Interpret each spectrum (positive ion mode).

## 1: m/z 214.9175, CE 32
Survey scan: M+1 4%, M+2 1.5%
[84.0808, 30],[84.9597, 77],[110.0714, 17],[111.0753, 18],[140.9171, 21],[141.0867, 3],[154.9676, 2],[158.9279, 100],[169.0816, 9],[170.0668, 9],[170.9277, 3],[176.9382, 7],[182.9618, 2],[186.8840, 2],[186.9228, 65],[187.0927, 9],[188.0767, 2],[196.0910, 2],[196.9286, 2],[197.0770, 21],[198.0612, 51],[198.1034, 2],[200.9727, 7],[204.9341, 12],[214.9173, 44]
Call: Likely inorganic or metal-containing ion. (p = 0.80). Eluted at 0.5 min.

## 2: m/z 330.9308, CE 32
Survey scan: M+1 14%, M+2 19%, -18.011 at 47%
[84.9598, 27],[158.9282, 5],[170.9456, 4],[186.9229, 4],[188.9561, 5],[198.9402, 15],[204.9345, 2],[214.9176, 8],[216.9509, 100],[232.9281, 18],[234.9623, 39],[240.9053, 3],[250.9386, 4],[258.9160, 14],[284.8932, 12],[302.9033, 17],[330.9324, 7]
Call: Likely inorganic or metal-containing ion. (p = 0.80). Eluted at 0.5 min.

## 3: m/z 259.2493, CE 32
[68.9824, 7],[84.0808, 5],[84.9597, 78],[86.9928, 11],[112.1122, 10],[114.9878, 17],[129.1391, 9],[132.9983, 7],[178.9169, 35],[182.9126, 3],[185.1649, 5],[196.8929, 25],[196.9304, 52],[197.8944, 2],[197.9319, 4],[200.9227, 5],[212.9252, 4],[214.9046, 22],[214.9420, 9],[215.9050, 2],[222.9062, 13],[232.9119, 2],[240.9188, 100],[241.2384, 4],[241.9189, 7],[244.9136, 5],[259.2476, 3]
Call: Ion formula C13H31N4O+; adduct and structure open. A better scan would help confirm this. Some main peaks are unassigned, so the spectrum may be mixed. The spectrum may be mixed. Eluted at 0.5 min.

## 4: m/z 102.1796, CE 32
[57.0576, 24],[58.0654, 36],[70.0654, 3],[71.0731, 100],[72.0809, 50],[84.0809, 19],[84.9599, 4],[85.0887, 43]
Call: No annotation. The spectrum may be mixed. Eluted at 0.5 min.

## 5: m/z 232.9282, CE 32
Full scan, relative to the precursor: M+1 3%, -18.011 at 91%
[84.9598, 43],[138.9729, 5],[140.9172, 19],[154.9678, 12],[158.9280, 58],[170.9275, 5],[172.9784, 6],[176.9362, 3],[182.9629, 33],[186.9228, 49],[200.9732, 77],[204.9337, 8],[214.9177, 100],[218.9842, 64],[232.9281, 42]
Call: Neutral losses: H2O to 214.9177, CH2O2 to 186.9228, C2H2O3 to 158.9280. Best ion formula, uncertain: C4H3NaO6PS+. Eluted at 0.5 min.

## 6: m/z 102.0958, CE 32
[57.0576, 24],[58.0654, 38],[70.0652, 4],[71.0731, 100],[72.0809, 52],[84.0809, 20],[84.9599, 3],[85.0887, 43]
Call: No annotation. The spectrum may be mixed. Eluted at 0.5 min.

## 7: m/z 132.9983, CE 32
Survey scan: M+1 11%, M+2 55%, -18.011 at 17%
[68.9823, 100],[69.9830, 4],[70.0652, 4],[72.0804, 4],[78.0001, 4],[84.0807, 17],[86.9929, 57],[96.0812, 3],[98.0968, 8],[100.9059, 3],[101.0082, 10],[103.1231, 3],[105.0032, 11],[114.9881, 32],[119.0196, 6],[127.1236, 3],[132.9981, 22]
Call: Likely magnesium adduct ion: MgC2H5O5+. (p = 0.84). Eluted at 0.5 min.

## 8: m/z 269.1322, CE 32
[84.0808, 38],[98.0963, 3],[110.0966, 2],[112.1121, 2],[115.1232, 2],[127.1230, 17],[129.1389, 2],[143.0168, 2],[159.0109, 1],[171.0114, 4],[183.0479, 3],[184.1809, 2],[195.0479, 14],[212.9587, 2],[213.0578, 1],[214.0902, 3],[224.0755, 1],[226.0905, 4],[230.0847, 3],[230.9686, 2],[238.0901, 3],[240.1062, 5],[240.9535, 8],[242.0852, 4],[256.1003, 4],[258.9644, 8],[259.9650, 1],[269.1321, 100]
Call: Fragments with one fitting formula: 127.1230 C7H15N2+, 115.1232 C6H15N2+, 98.0963 C6H12N+, 84.0808 C5H10N+. Tentative formulas, best first: C13H21N2O2S+, score 0.58. The first would be C13H20N2O2S as [M+H]+. Eluted at 0.5 min.

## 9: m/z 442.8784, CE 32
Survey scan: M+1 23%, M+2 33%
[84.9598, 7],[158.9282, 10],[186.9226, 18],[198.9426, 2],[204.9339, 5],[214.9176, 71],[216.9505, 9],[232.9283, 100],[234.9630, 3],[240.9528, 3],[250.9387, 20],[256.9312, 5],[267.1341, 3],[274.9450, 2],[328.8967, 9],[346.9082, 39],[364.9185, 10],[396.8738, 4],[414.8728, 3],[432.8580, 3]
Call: Likely inorganic or metal-containing ion. (p = 0.80). Eluted at 0.5 min.

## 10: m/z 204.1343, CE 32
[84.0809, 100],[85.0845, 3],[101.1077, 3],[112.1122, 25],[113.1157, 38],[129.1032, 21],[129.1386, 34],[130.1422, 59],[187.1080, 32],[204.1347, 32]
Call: Neutral losses: NH3 to 187.1080. Tentatively lysylglycine, NCCCCC(N)C(=O)NCC(=O)O or a related isomer (C8H17N3O3, [M+H]+). (p = 0.64) The spectrum may be mixed. Eluted at 0.5 min.
Chance of each structure for C8H17N3O3 [M+H]+: 64% lysylglycine, NCCCCC(N)C(=O)NCC(=O)O; 36% none of these

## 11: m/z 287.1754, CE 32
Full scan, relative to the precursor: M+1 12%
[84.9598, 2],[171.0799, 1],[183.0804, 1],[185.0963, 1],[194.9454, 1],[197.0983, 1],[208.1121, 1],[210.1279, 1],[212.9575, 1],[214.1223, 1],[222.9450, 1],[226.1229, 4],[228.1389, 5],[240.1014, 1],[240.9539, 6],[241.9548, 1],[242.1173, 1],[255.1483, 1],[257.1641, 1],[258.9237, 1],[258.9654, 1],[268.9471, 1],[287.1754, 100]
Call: Neutral losses: CH2O to 257.1641, CH4O to 255.1483, C2H7N to 242.1173. Best ion formula, uncertain: C17H23N2O2+. A better scan would help confirm this. Eluted at 0.5 min.

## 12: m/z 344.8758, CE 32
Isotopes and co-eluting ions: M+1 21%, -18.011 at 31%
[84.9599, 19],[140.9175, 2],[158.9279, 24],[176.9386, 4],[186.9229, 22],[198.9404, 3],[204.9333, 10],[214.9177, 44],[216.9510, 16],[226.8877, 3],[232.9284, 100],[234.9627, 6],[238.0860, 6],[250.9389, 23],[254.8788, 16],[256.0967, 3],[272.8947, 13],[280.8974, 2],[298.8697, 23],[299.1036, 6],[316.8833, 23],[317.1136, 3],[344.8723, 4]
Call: Likely inorganic or metal-containing ion. (p = 0.80). Eluted at 0.5 min.

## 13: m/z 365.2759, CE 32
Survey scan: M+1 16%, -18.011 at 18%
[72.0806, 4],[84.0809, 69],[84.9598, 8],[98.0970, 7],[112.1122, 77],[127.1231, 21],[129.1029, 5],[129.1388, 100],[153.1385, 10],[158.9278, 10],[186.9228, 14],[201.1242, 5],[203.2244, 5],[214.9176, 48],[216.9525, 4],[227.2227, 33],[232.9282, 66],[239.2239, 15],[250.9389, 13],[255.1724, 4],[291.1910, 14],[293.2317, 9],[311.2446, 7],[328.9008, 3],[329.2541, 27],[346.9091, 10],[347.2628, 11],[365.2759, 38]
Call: Neutral losses: 2 H2O to 329.2541. Likely formula C16H36N4O5 ([M+H]+, ion C16H37N4O5+). Likely class: Organooxygen compounds. A better scan would help confirm this. (p = 0.92). Eluted at 0.5 min.

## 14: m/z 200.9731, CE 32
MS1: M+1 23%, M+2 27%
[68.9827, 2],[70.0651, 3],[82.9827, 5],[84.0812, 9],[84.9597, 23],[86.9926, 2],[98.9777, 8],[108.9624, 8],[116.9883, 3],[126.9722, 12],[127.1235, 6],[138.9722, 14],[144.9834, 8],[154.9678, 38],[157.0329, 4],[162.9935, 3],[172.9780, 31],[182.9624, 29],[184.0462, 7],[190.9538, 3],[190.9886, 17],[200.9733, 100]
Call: Likely inorganic or metal-containing ion. (p = 0.80). Eluted at 0.5 min.

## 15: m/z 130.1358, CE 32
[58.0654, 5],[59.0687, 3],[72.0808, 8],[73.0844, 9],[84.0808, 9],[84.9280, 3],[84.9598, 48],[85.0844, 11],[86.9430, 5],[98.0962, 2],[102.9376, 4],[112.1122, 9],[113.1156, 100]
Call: Fragments with one fitting formula: 84.0808 C5H10N+, 72.0808 C4H10N+, 58.0654 C3H8N+. The spectrum may be mixed. Eluted at 0.5 min.

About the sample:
Acquired on: Thermo Q Exactive HF-X Orbitrap
Run type: pooled QC
Run details: chromatography: Reversed phase; Acquity UPLC HSS T3 C18 (100 x 2.1mm, 1.8um); material: Seminal plasma
Title: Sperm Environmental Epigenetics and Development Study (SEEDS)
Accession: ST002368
